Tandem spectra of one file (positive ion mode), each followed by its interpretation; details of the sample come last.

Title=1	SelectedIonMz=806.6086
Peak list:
[806.602]=100 <C47H85NO7P+ (precursor)>
[784.584]=29
[783.580]=4
[776.561]=32 <C45H79NO7P+ (C2H6 lost)>
[748.587]=3
[635.538]=5
[390.275]=5 <C20H41NO4P+>
[387.289]=15 <C25H39O3+>
[184.072]=40 <C9H12O4+•>
//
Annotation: Best ion formula, uncertain: C47H85NO7P+. This scan alone may not settle the call. RT 411 s.

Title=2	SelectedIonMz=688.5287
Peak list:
[688.529]=64 <C38H75NO7P+ (precursor)>
[547.507]=12 <C36H67O3+ (C2H8NO4P lost)>
[521.512]=100
[521.453]=12
[503.500]=10
[390.273]=14
[378.279]=6
[376.263]=4
[364.264]=5 <C25H34NO+>
[325.274]=9 <C20H37O3+>
[313.275]=10 <C19H37O3+>
[311.258]=11 <C19H35O3+>
[299.257]=19 <C18H35O3+>
[283.283]=10
[282.278]=9 <C18H36NO+>
[265.271]=49
[264.269]=54 <C18H34N+>
[253.272]=6
//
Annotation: Ion C38H75NO7P+, likely [M+H]+ of C38H74NO7P; structure open. This scan alone may not settle the call. RT 410 s.

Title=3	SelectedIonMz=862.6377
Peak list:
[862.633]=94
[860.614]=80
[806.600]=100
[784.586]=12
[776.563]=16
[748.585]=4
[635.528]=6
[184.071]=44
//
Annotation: Best ion formula, uncertain: C50H89NO8P+. This scan alone may not settle the call. RT 411 s.

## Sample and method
Organism or sample type: Rattus norvegicus
Preparation in this study: Lipid extraction from supraspinatus muscle.
Sample metadata: health: rotator cuff tear; time: 30 days after surgery; material: supraspinatus muscle; setting: left shoulder
Study: Metabolomics Workbench ST000666 - GNPS - Rat Rotator Cuff Lipidomics
Accession: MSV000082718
